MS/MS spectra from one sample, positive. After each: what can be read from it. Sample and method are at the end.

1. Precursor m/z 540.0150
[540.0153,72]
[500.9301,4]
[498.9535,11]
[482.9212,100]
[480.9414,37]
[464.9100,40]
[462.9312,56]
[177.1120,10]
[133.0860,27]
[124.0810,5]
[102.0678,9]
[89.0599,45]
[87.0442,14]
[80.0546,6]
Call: Neutral losses: C3H9N to 480.9414. Low-mass fragments fit 133.0860 C6H13O3+, 89.0599 C4H9O2+, 87.0442 C4H7O2+. Formula: undetermined. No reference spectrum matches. tR 407 s.

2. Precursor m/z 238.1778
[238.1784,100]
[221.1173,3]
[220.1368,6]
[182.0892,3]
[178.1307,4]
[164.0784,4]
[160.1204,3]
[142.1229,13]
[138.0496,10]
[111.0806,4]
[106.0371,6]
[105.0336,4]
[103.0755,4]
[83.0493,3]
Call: Ion formula C12H25NNaO2+; adduct and structure open. This ion alone may not settle the call. tR 410 s.

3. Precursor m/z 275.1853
[257.1750,20] C14H25O4+ (H2O lost)
[159.1017,24] C8H15O3+ (C6H12O2 lost)
[145.0844,57]
[144.0809,60]
[143.1068,81] C8H15O2+ (C6H12O3 lost)
[141.0910,18] C8H13O2+ (C6H14O3 lost)
[132.0890,97]
[131.0856,100] C10H11+ (C4H16O5 lost)
[125.0962,81] C8H13O+ (C6H14O4 lost)
[99.0805,19] C6H11O+ (C8H16O4 lost)
[97.1012,40] C7H13+ (C7H14O5 lost)
[95.0856,43] C7H11+ (C7H16O5 lost)
[85.0649,17] C5H9O+ (C9H18O4 lost)
[81.0701,20] C6H9+ (C8H18O5 lost)
Call: C14H27O5+; most likely C14H26O5 as [M+H]+. No structure assigned. tR 411 s.

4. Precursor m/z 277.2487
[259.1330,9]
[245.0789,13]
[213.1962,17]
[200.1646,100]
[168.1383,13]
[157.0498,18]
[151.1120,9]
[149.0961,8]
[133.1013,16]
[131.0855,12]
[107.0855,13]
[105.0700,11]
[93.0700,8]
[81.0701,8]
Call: Tentative formulas, best first: C14H33N2O3+ (72% of fragment height). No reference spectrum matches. tR 413 s.

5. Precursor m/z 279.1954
[203.1432,25] C14H19O+ (C3H8O2 lost)
[186.1207,87]
[185.1327,36] C14H17+ (C3H10O3 lost)
[185.1172,28] C10H17O3+ (C7H10 lost)
[161.1326,33] C12H17+ (C5H10O3 lost)
[159.1170,33] C12H15+ (C5H12O3 lost)
[145.1013,39] C11H13+ (C6H14O3 lost)
[133.1012,37] C10H13+ (C7H14O3 lost)
[119.0856,57] C9H11+ (C8H16O3 lost)
[109.0649,48] C7H9O+ (C10H18O2 lost)
[105.0699,29] C8H9+ (C9H18O3 lost)
[99.0441,100] C5H7O2+ (C12H20O lost)
[95.0856,30] C7H11+ (C10H16O3 lost)
[93.0700,46] C7H9+ (C10H18O3 lost)
Call: C17H27O3+; most likely C17H26O3 as [M+H]+. No structure assigned. tR 414 s.

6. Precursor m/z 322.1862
[203.0915,25] C9H15O5+ (C5H13NO2 lost)
[157.0497,100] C7H9O4+ (C7H19NO3 lost)
[134.0965,14]
[133.0498,6] C5H9O4+ (C9H19NO3 lost)
[129.0182,5] C5H5O4+ (C9H23NO3 lost)
Call: C14H28NO7+; most likely C14H24O7 as [M+NH4]+. No structure assigned. tR 415 s.

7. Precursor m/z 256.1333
[256.1333,22] C16H18NO2+ precursor
[239.1653,27]
[221.1538,65]
[203.1432,27]
[179.1432,26]
[167.1068,55] C10H15O2+ (C6H3N lost)
[161.1326,30]
[149.0962,23] C10H13O+ (C6H5NO lost)
[134.0965,26] C9H12N+ (C7H6O2 lost)
[121.1012,18] C9H13+ (C7H5NO2 lost)
[117.0700,59] C9H9+ (C7H9NO2 lost)
[107.0856,21] C8H11+ (C8H7NO2 lost)
[105.0336,100] C7H5O+ (C9H13NO lost)
[91.0543,28] C7H7+ (C9H11NO2 lost)
Call: Tentatively N-Benzoyl-L-phenylalaninol, O=C(NC(CO)Cc1ccccc1)c1ccccc1 or a related isomer (C16H17NO2, [M+H]+). Likely class: Benzene and substituted derivatives. tR 416 s.
Chance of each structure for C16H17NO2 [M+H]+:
  N-Benzoyl-L-phenylalaninol, O=C(NC(CO)Cc1ccccc1)c1ccccc1 (0.22)
  something else (0.78)

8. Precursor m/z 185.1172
[185.1176,100] C10H17O3+ precursor
[167.1068,26] C10H15O2+ (H2O lost)
[139.1118,23] C9H15O+ (CH2O2 lost)
[139.0027,56]
[121.1012,37] C9H13+ (CH2O2 + H2O lost)
[117.9798,33]
[116.9720,25]
[114.9563,19]
[111.0442,19] C6H7O2+ (C4H10O lost)
[111.0078,19]
[107.0856,45] C8H11+ (C2H6O3 lost)
[95.0856,74] C7H11+ (C3H6O3 lost)
[84.9598,18]
[81.0701,18] C6H9+ (C4H8O3 lost)
Call: C10H17O3+; most likely C10H16O3 as [M+H]+. No structure assigned. tR 416 s.

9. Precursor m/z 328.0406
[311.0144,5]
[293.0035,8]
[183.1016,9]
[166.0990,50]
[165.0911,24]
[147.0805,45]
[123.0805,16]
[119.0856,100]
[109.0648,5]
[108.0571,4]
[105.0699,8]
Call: Low-mass fragments fit 123.0805 C8H11O+, 119.0856 C9H11+, 105.0699 C8H9+. Tentative formulas, best first: C14H15ClNO4S+ (93% of fragment height). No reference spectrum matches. tR 418 s.

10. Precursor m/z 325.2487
[325.2500,33] C18H33N2O3+ precursor
[291.1957,27]
[290.2116,70] C18H28NO2+ (H2O + NH3 lost)
[273.1850,100]
[272.2010,47] C18H26NO+ (2 H2O + NH3 lost)
[255.1745,63]
[237.1640,31]
[175.1119,36] C12H15O+ (C6H18N2O2 lost)
[171.1169,26] C13H15+ (C5H18N2O3 lost)
[161.0962,27] C11H13O+ (C7H20N2O2 lost)
[154.1228,27] C9H16NO+ (C9H17NO2 lost)
[147.1169,34] C11H15+ (C7H18N2O3 lost)
[133.1012,27] C10H13+ (C8H20N2O3 lost)
[121.1012,25] C9H13+
Call: C18H33N2O3+; most likely C18H32N2O3 as [M+H]+. No structure assigned. This scan alone may not settle the call. tR 418 s.

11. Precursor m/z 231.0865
[213.0906,11]
[196.1414,10]
[157.0497,100] C7H9O4+ (C3H6O2 lost)
[157.0135,5] C6H5O5+ (C4H10O lost)
[155.0889,10]
[139.0027,11]
[133.0496,51] C5H9O4+ (C5H6O2 lost)
[129.0183,27] C5H5O4+ (C5H10O2 lost)
[121.1012,8]
[115.0391,5] C5H7O3+ (C5H8O3 lost)
[111.0077,6] C5H3O3+ (C5H12O3 lost)
[107.0855,5] C8H11+ (C2H4O6 lost)
[105.0183,25] C3H5O4+ (C7H10O2 lost)
[87.0078,5] C3H3O3+ (C7H12O3 lost)
Call: C10H15O6+; most likely C10H14O6 as [M+H]+. No structure assigned. tR 420 s.
Chance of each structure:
  5-ethoxy-3-ethoxycarbonyl-3-hydroxy-5-oxopentanoic acid, CCOC(=O)CC(O)(CC(=O)O)C(=O)OCC as [M+H-H2O]+ (0.07)
  CCOC(=O)CC(=O)CC(=O)C(=O)OCC as [M+H]+ (in silico) (0.06)
  CCOC(=O)CC(O)(CC(=O)OCC)C(=O)O as [M+H-H2O]+ (0.05)
  something else (0.82)

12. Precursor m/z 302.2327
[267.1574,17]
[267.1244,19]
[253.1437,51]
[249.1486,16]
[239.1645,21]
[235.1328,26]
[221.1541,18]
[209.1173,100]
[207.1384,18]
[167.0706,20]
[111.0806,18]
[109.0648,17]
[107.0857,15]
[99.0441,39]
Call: Tentative composition C16H32NO4+. tR 420 s.

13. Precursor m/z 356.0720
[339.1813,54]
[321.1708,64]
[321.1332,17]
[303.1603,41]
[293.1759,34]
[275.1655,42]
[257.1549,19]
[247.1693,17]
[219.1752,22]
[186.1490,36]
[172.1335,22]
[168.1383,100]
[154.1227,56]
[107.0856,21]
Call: Low-mass fragments fit 154.1227 C9H16NO+, 107.0856 C8H11+. Formula: undetermined. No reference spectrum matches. tR 420 s.

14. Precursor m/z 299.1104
[299.1095,100] C12H20NaO7+ precursor
[263.1651,8]
[153.0908,6] C9H13O2+ (C3H7NaO5 lost)
[135.1168,7] C10H15+ (C2H5NaO7 lost)
[133.1010,8] C10H13+ (C2H7NaO7 lost)
[119.0854,7] C9H11+ (C3H9NaO7 lost)
[115.0391,31] C5H7O3+ (C7H13NaO4 lost)
[111.0802,7] C7H11O+ (C5H9NaO6 lost)
[109.0646,6] C7H9O+ (C5H11NaO6 lost)
[107.0857,13] C8H11+ (C4H9NaO7 lost)
[99.0441,9] C5H7O2+
[95.0856,9] C7H11+
[93.0699,8] C7H9+
[81.0699,6] C6H9+
Call: [M+Na]+ of C12H20O7; probably Triethyl citrate, CCOC(=O)CC(O)(CC(=O)OCC)C(=O)OCC or a near isomer. This ion alone may not settle the call. tR 422 s.

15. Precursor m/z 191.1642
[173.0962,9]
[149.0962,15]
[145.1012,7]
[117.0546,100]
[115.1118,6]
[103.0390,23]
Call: Tentative composition C10H23O3+. This ion alone may not settle the call. Some main peaks are unassigned, so the spectrum may be mixed. tR 423 s.

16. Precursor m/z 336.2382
[319.1542,45]
[301.1796,17]
[301.1436,38]
[273.1711,10]
[273.1477,10]
[255.1380,15]
[215.1278,23]
[153.0910,12] C9H13O2+ (C7H21NO4 lost)
[139.0753,13] C8H11O2+ (C8H23NO4 lost)
[113.0598,100] C6H9O2+
[109.0650,12] C7H9O+
[107.0857,10] C8H11+
[101.0599,12] C5H9O2+
[95.0492,16] C6H7O+
Call: C16H34NO6+; most likely C16H30O6 as [M+NH4]+. No structure assigned. This scan alone may not settle the call. tR 425 s.

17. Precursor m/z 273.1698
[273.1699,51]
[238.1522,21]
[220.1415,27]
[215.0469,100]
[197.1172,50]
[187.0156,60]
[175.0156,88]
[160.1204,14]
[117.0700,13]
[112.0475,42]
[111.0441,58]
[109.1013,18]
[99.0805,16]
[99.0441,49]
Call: Tentative composition C14H25O5+. This ion alone may not settle the call. Some main peaks are unassigned, so the spectrum may be mixed. tR 426 s.

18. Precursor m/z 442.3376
[425.3111,12] C21H45O8+ (NH3 lost)
[251.1857,5] C12H27O5+ (C9H21NO3 lost)
[233.1749,14] C12H25O4+
[175.1330,42] C9H19O3+
[117.0911,100] C6H13O2+
[115.0755,10] C6H11O2+
[99.0805,5] C6H11O+
[99.0441,5] C5H7O2+
Call: [M+NH4]+ of C21H44O8, probably PPG (7), CC(O)COC(C)COC(C)COC(C)COC(C)COC(C)COC(C)CO. Likely class: Organooxygen compounds. tR 427 s.
Chance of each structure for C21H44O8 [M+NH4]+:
  PPG (7), CC(O)COC(C)COC(C)COC(C)COC(C)COC(C)COC(C)CO (0.76)
  CC(O)COCC(C)OCC(C)OCC(C)OCC(C)OCC(C)OCC(C)O (0.04)
  something else (0.20)

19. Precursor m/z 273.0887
[273.0881,6] C12H18O5P+ precursor
[215.0469,100] C9H12O4P+ (C3H6O lost)
[212.2011,5]
[205.0262,6] C7H10O5P+ (C5H8 lost)
[187.0156,57] C7H8O4P+ (C5H10O lost)
[175.0156,98] C6H8O4P+ (C6H10O lost)
[117.0700,10] C9H9+ (C3H9O5P lost)
[115.0543,4] C9H7+ (C3H11O5P lost)
[99.0805,20] C6H11O+ (C6H7O4P lost)
[98.9843,6] H4O4P+ (C12H14O lost)
Call: Tentative composition C12H18O5P+. tR 429 s.

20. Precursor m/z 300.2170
[283.1543,85]
[265.1438,32]
[247.1334,15]
[205.1224,21] C13H17O2+ (C3H13NO2 lost)
[165.0912,21] C10H13O2+ (C6H17NO2 lost)
[137.0963,20] C9H13O+ (C7H17NO3 lost)
[125.0598,15] C7H9O2+ (C9H21NO2 lost)
[123.0805,40] C8H11O+ (C8H19NO3 lost)
[119.0856,14] C9H11+ (C7H19NO4 lost)
[109.0649,56] C7H9O+ (C9H21NO3 lost)
[99.0441,100] C5H7O2+
[95.0856,28] C7H11+
[93.0699,17] C7H9+
[83.0494,37] C5H7O+
Call: Tentative composition C16H30NO4+. This scan alone may not settle the call. tR 429 s.

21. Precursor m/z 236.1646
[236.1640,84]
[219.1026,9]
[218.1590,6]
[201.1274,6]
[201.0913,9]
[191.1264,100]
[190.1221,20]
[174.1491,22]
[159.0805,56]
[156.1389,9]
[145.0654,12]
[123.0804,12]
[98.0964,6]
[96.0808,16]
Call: Ion formula C14H22NO2+; adduct and structure open. tR 432 s.

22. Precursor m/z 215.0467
[215.0470,62] C9H12O4P+ precursor
[205.0265,12]
[187.0156,95] C7H8O4P+ (C2H4 lost)
[179.1431,15]
[175.0156,100] C6H8O4P+ (C3H4 lost)
[162.1358,12]
[161.1327,34]
[133.1012,13]
[119.0857,17] C9H11+ (HO4P lost)
[117.0699,19] C9H9+ (H3PO4 lost)
[115.0543,17] C9H7+ (H5O4P lost)
[96.0889,12]
[95.0856,39] C7H11+ (C2HO4P lost)
[81.0701,22] C6H9+ (C3H3O4P lost)
Call: C9H12O4P+; most likely C9H11O4P as [M+H]+. No structure assigned. tR 432 s.

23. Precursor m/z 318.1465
[273.0888,26] C14H18KO3+ (C2H7N lost)
[215.0469,100] C11H12KO2+ (C5H13NO lost)
[187.0156,36] C9H8KO2+ (C7H17NO lost)
[175.0156,21] C8H8KO2+ (C8H17NO lost)
[117.0700,7] C9H9+
Call: Tentative composition C16H25KNO3+. This ion alone may not settle the call. tR 433 s.

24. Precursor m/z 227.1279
[227.1273,12] C12H19O4+ precursor
[209.1679,13]
[191.1067,19] C12H15O2+ (2 H2O lost)
[169.0860,54] C9H13O3+ (C3H6O lost)
[163.1118,18] C11H15O+ (CH2O2 + H2O lost)
[149.0962,34] C10H13O+ (C2H6O3 lost)
[145.1013,11] C11H13+ (CH6O4 lost)
[135.0806,18] C9H11O+ (C3H8O3 lost)
[123.0805,100] C8H11O+ (C4H8O3 lost)
[121.1013,37] C9H13+ (C3H6O4 lost)
[113.0598,13] C6H9O2+ (C6H10O2 lost)
[109.0649,35] C7H9O+ (C5H10O3 lost)
[107.0856,14] C8H11+ (C4H8O4 lost)
[100.1121,46]
Call: C12H19O4+; most likely C12H18O4 as [M+H]+. No structure assigned. tR 439 s.

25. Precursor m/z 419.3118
[342.2280,28] C18H32NO5+ (C3H11NO lost)
[324.2171,24] C18H30NO4+ (C3H13NO2 lost)
[306.2067,11] C18H28NO3+ (C3H15NO3 lost)
[172.1333,71] C9H18NO2+
[170.1176,4] C9H16NO2+
[158.1180,5] C8H16NO2+
[154.1228,100] C9H16NO+
[140.1071,7] C8H14NO+
[109.1014,8] C8H13+
Call: Tentative composition C21H43N2O6+. tR 440 s.

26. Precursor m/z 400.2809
[340.2492,10] C19H34NO4+ (CH4N2O lost)
[325.2484,19] C18H33N2O3+ (C2H5NO2 lost)
[308.2224,15] C18H30NO3+ (C2H8N2O2 lost)
[290.2118,28] C18H28NO2+ (C2H10N2O3 lost)
[273.1852,17] C18H25O2+ (C2H13N3O3 lost)
[272.2016,11] C18H26NO+ (C2H12N2O4 lost)
[255.1747,11] C18H23O+ (C2H15N3O4 lost)
[215.1393,23] C10H19N2O3+ (C10H19NO2 lost)
[197.1289,16] C10H17N2O2+
[186.1491,5] C10H20NO2+
[172.1333,100] C9H18NO2+
[154.1227,89] C9H16NO+
[137.0961,12] C9H13O+
[109.1013,15] C8H13+
Call: Tentative composition C20H38N3O5+. tR 440 s.

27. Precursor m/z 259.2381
[241.1214,7]
[215.1644,19]
[214.1803,100] C12H24NO2+ (C2H7N lost)
[197.1536,24]
[179.1432,35]
[161.1326,46]
[133.1012,10] C10H13+ (C4H18N2O2 lost)
[121.1011,7] C9H13+ (C5H18N2O2 lost)
[119.0857,10] C9H11+ (C5H20N2O2 lost)
[109.1013,10] C8H13+ (C6H18N2O2 lost)
[97.0649,8] C6H9O+ (C8H22N2O lost)
[95.0856,41] C7H11+ (C7H20N2O2 lost)
[85.0649,10] C5H9O+ (C9H22N2O lost)
[81.0701,21] C6H9+ (C8H22N2O2 lost)
Call: Tentative composition C14H31N2O2+. This ion alone may not settle the call. tR 442 s.

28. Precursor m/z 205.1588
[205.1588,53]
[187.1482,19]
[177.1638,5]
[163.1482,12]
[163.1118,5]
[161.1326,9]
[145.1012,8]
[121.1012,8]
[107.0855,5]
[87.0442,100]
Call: Ion formula C14H21O+; adduct and structure open. Some main peaks are unassigned, so the spectrum may be mixed. tR 443 s.

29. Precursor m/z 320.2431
[183.1381,44]
[165.1276,11] C11H17O+ (C5H17NO4 lost)
[151.1119,54] C10H15O+ (C6H19NO4 lost)
[133.1013,53] C10H13+ (C6H21NO5 lost)
[125.0962,14] C8H13O+ (C8H21NO4 lost)
[123.1169,100] C9H15+ (C7H19NO5 lost)
[109.1013,9] C8H13+
[107.0856,30] C8H11+
[105.0699,4] C8H9+
[93.0700,43] C7H9+
[91.0543,7] C7H7+
[81.0701,6] C6H9+
Call: C16H34NO5+; most likely C16H30O5 as [M+NH4]+. No structure assigned. tR 451 s.

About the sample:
Source given for the study: environmental samples
MS platform: Q Exactive
Study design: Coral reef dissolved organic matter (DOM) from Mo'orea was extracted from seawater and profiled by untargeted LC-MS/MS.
Material: seawater DOM (PPL extract)
Method: Q Exactive LC-MS/MS, PPL extract
Setting: coral reef, Mo'orea
Dataset: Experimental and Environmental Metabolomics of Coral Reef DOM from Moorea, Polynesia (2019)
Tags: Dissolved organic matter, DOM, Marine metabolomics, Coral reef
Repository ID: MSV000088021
